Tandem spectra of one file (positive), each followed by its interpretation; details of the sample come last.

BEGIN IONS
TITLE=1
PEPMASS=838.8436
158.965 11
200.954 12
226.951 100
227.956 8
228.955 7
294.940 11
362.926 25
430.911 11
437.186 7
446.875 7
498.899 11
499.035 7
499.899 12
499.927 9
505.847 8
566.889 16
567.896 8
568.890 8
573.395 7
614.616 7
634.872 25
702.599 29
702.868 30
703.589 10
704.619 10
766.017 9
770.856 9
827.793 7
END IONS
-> Likely salt cluster ion: C12H8O20F6Na11+. A better scan would help confirm this. It comes off at 10.8 min.

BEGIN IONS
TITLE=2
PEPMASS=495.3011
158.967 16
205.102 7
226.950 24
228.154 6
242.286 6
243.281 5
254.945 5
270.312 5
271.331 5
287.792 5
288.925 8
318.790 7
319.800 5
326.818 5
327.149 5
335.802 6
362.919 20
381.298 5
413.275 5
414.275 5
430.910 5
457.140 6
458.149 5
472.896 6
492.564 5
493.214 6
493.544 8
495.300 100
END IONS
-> The ion is C29H45NaO3P+. Another ion of the same compound would help confirm this. It comes off at 10.3 min.

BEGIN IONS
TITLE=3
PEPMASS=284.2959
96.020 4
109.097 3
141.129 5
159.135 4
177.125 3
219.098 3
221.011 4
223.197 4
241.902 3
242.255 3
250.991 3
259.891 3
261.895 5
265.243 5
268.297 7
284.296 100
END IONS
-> Tentative composition C18H38NO+. It comes off at 10.5 min.

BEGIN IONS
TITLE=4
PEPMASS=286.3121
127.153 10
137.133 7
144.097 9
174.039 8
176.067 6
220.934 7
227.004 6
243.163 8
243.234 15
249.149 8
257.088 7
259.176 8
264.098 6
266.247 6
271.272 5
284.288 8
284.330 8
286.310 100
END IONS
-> Tentative composition C18H40NO+. A better scan would help confirm this. It comes off at 8.3 min.

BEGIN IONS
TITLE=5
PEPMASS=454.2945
252.880 5
297.900 6
306.909 6
320.875 5
322.339 5
413.267 100 C19H42O7P+ (C2H3N lost)
413.483 6
414.271 46
414.311 4
415.276 4
452.278 6
452.365 4
452.475 5
452.513 4
454.291 10 C21H45NO7P+ (precursor)
END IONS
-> Tentative composition C21H45NO7P+. It comes off at 10.3 min.

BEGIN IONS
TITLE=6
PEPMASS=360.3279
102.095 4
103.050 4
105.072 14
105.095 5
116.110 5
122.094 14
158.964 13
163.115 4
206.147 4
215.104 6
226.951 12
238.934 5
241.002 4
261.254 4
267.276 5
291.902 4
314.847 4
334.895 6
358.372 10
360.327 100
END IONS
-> Tentative composition C24H42NO+. A better scan would help confirm this. It comes off at 9.8 min.

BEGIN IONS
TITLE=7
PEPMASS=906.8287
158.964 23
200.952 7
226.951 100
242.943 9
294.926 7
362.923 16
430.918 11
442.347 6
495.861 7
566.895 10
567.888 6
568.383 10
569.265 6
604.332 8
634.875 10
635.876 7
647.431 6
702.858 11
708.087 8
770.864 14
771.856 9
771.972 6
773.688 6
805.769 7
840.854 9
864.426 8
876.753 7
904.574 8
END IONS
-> Likely salt cluster ion: C13H13O26Na14+. A better scan would help confirm this. It comes off at 10.7 min.

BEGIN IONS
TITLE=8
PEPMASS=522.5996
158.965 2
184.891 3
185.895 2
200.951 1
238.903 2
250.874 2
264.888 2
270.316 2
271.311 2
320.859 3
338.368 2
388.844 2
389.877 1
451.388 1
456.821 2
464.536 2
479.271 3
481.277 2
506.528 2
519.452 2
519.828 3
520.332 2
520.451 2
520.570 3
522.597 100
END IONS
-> Tentative composition C36H76N+. A better scan would help confirm this. It comes off at 10.6 min.

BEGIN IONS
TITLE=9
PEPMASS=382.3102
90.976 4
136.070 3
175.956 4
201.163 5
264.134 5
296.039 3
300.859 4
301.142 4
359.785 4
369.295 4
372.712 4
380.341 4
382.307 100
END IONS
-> Tentative composition C24H41NNaO+. Another ion of the same compound would help confirm this. It comes off at 9.7 min.

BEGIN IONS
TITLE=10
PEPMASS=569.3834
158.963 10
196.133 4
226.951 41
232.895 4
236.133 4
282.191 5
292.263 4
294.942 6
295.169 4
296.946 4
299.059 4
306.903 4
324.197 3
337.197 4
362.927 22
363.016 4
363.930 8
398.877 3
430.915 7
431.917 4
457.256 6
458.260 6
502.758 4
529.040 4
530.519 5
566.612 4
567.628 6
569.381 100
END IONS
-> Tentative composition C33H54NaO6+. Another ion of the same compound would help confirm this. It comes off at 10.6 min.

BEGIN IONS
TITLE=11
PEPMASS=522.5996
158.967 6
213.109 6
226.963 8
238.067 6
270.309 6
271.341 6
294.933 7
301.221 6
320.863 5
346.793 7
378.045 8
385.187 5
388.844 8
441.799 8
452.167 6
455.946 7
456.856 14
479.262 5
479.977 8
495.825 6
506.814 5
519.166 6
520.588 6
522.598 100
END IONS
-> Tentative composition C36H76N+. A better scan would help confirm this. It comes off at 9.6 min.

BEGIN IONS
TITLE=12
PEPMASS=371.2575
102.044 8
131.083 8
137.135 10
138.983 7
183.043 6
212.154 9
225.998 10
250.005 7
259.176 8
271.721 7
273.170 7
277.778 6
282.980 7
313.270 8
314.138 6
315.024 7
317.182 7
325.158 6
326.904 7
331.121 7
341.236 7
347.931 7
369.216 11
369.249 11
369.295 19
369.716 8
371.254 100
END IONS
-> Tentative composition C24H35O3+. A better scan would help confirm this. It comes off at 7.9 min.

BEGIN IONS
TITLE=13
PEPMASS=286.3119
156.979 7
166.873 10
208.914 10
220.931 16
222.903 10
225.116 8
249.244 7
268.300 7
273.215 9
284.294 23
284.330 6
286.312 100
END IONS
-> The ion is C18H40NO+. A better scan would help confirm this. It comes off at 9.4 min.

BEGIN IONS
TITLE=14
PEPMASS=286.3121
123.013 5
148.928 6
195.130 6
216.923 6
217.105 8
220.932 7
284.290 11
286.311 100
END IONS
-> Tentative composition C18H40NO+. A better scan would help confirm this. It comes off at 8.8 min.

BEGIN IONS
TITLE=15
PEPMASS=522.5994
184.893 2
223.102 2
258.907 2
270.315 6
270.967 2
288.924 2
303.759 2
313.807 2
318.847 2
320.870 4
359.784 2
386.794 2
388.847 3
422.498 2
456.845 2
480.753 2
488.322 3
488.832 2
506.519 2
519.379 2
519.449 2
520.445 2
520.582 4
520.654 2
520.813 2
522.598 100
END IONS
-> Tentative composition C36H76N+. A better scan would help confirm this. It comes off at 10.1 min.

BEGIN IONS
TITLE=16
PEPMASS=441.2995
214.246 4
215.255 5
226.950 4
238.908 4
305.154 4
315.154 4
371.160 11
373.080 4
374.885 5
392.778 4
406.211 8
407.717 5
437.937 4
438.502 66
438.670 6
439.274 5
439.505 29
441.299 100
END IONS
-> Tentative composition C26H42NaO4+. It comes off at 10.9 min.

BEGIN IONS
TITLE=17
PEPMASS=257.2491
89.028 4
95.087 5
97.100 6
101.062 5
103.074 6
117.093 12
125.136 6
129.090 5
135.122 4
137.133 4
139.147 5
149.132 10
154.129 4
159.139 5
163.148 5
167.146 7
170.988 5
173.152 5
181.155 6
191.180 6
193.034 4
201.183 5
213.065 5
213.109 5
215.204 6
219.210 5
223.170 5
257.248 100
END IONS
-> Tentative composition C16H33O2+. It comes off at 9.0 min.

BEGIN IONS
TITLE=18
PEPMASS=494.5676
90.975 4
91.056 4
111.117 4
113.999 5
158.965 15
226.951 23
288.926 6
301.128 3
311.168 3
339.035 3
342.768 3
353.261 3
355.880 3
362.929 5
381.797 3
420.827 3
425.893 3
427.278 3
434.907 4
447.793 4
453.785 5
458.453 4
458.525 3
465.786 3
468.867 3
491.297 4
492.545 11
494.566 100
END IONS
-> Tentative composition C34H72N+. A better scan would help confirm this. It comes off at 10.4 min.

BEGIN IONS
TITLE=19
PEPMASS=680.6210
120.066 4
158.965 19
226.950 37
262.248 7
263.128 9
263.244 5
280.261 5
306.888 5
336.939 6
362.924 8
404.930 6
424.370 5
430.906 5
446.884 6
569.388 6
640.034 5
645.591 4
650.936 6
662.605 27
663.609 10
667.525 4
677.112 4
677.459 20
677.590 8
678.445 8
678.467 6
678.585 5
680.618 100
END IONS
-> Tentative composition C42H82NO5+. It comes off at 10.8 min.

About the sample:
Organism: Cyanobacteria
Acquired on: maXis
Preparation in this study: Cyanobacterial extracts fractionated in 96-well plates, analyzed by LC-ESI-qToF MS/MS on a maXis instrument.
Method: LC-ESI-qToF MS/MS, maXis
Project: Cyanobacteria
